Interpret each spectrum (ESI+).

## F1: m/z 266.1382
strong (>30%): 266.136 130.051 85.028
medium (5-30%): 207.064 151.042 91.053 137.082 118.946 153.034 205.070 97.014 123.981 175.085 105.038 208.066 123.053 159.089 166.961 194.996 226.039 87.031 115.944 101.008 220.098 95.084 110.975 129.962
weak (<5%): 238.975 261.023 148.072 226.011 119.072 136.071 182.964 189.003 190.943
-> Neutral losses: C3H9N to 207.064. Low-mass fragments fit 137.082 C6H9N4+, 85.028 C4H5O2+. RT = 110 s

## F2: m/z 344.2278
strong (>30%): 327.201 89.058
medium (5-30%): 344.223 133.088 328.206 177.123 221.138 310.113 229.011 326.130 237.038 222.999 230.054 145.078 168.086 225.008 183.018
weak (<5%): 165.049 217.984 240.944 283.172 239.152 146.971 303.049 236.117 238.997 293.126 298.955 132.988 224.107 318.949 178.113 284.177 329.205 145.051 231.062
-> [M+NH4]+ of C14H30O8; best candidate, uncertain: heptaethylene glycol, OCCOCCOCCOCCOCCOCCOCCO. A better scan would help confirm this. RT = 112 s.
Peaks:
  327.201: C14H31O8+ loss of NH3
  168.086: C5H14NO5+
  89.058: C4H9O2+
Ranked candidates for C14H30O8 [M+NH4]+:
  0.54 heptaethylene glycol, OCCOCCOCCOCCOCCOCCOCCO
  0.46 other

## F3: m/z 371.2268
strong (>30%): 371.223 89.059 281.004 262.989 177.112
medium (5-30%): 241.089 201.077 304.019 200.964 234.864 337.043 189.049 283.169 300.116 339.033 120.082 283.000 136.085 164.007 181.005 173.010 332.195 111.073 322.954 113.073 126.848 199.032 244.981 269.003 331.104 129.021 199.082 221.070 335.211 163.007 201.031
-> Low-mass fragments fit 89.059 C4H9O2+. RT = 117 s

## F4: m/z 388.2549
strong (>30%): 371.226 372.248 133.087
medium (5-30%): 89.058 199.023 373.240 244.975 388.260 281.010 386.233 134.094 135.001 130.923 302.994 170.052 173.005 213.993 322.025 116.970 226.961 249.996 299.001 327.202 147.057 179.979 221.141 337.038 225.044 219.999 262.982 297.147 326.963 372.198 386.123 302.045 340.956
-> The ion is C16H38NO9+. A better scan would help confirm this. RT = 118 s

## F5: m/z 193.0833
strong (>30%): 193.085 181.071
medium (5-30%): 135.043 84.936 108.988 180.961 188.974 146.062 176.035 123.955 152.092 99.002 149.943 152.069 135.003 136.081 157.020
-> Tentative composition C9H14NaO3+. This ion alone may not settle the call. RT = 121 s

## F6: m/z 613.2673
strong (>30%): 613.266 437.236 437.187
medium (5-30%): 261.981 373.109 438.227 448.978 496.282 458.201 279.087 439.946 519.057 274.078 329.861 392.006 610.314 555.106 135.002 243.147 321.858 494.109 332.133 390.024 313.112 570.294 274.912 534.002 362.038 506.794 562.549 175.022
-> Tentative composition C24H46NaO16+. This ion alone may not settle the call. RT = 123 s

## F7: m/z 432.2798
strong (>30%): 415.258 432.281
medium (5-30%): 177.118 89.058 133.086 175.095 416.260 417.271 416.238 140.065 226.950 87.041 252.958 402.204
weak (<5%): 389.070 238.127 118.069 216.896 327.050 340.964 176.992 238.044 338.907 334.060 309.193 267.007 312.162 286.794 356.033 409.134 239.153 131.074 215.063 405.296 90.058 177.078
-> The ion is C18H42NO10+. A better scan would help confirm this. RT = 129 s

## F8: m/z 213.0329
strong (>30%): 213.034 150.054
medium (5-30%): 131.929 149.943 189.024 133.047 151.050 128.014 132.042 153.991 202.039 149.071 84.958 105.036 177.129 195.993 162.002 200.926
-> The ion is C8H9N2O3S+. A better scan would help confirm this. RT = 132 s

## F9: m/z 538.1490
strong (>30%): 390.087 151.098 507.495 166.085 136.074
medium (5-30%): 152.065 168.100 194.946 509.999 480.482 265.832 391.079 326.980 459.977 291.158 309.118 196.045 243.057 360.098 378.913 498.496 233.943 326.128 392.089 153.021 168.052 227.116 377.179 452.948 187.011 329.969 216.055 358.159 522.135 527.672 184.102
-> Tentatively COc1ccc2nc(S(=O)Cc3ncc(COC4OC(C(=O)O)C(O)C(O)C4O)c(OC)c3C)[nH]c2c1 or a related isomer (C23H27N3O10S, [M+H]+). RT = 136 s.
Peaks:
  390.087: C18H18N2O6S+•
  360.098: C20H14N3O4+
  326.980: C12H7O9S+
  326.128: C21H16N3O+
  309.118: C12H21O9+
  291.158: C17H23O4+
  196.045: C5H10NO7+
  194.946: C3HNO7S+•
  187.011: C6H5NO6+•
  168.052: C7H8N2O3+•
  166.085: C9H12NO2+
  153.021: C4H9O4S+
  152.065: C9H12S+•
  151.098: C9H13NO+•
Ranked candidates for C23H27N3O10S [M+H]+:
  0.23 COc1ccc2nc(S(=O)Cc3ncc(COC4OC(C(=O)O)C(O)C(O)C4O)c(OC)c3C)[nH]c2c1
  0.77 other

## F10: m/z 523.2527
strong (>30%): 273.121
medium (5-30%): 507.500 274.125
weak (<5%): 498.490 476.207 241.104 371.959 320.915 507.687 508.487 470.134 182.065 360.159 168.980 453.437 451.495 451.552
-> [2M+Na]+ of C13H18N2O3; best candidate, uncertain: Lacosamide, COCC(NC(C)=O)C(=O)NCc1ccccc1. This ion alone may not settle the call. RT = 141 s.
Peaks:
  273.121: C13H18N2NaO3+

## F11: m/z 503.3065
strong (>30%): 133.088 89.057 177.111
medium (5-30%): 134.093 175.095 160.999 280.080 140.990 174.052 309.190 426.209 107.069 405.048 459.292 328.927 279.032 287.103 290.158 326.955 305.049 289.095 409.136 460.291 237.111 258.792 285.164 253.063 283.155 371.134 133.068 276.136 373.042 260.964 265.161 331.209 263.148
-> The ion is C22H47O12+. Some main peaks are unassigned, so the spectrum may be mixed. RT = 147 s

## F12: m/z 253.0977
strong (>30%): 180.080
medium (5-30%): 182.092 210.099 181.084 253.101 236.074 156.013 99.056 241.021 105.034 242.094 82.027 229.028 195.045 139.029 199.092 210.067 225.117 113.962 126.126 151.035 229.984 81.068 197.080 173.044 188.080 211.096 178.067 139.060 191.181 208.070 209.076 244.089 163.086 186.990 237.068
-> [M+H]+ of C15H12N2O2; best candidate, uncertain: Oxcarbazepine, NC(=O)N1c2ccccc2CC(=O)c2ccccc21. RT = 158 s.
Peaks:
  180.080: C13H10N+ loss of C2H3NO2
Ranked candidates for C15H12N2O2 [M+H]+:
  0.52 Oxcarbazepine, NC(=O)N1c2ccccc2CC(=O)c2ccccc21
  0.18 Carbamazepine-10,11-epoxide, NC(=O)N1c2ccccc2C2OC2c2ccccc21
  0.30 other

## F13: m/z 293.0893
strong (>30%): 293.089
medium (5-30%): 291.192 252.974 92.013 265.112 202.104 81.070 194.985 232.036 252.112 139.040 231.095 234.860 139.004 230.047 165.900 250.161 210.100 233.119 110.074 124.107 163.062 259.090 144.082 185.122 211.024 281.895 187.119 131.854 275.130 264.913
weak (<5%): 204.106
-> The ion is C15H14N2NaO3+. This ion alone may not settle the call. RT = 159 s

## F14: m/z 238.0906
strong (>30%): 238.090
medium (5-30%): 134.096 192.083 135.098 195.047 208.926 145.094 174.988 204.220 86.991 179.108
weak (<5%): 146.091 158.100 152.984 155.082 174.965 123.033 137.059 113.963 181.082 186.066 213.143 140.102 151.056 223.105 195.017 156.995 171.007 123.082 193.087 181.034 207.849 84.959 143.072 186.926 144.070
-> The ion is C12H16NO2S+. A better scan would help confirm this. RT = 174 s

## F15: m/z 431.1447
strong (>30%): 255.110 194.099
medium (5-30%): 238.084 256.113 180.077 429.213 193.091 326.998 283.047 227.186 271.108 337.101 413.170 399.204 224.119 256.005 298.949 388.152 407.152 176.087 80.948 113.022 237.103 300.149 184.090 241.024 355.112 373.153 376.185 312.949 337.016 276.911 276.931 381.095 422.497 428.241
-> [M+H]+ of C21H22N2O8; probably NC(=O)N1c2ccccc2CC(OC2OC(C(=O)O)C(O)C(O)C2O)c2ccccc21 or a near isomer. Likely class: Benzazepines. A better scan would help confirm this. RT = 189 s.
Peaks:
  355.112: C15H19N2O8+ loss of C6H4
  337.101: C15H17N2O7+ loss of C6H6O
  283.047: C15H9NO5+•
  271.108: C15H15N2O3+
  255.110: C12H17NO5+•
  238.084: C12H14O5+•
  180.077: C10H12O3+•
Ranked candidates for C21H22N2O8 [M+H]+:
  0.70 NC(=O)N1c2ccccc2CC(OC2OC(C(=O)O)C(O)C(O)C2O)c2ccccc21
  0.30 other

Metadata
Sample origin: Homo sapiens
Acquired on: maXis 4G
Preparation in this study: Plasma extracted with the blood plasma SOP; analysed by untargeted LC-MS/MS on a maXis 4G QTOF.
Material: blood plasma
Clinical group: liver cirrhosis
Study: Nobel twin study blood plasma
Tags: blood, serum, twins, NAFLD, Cirrhosis
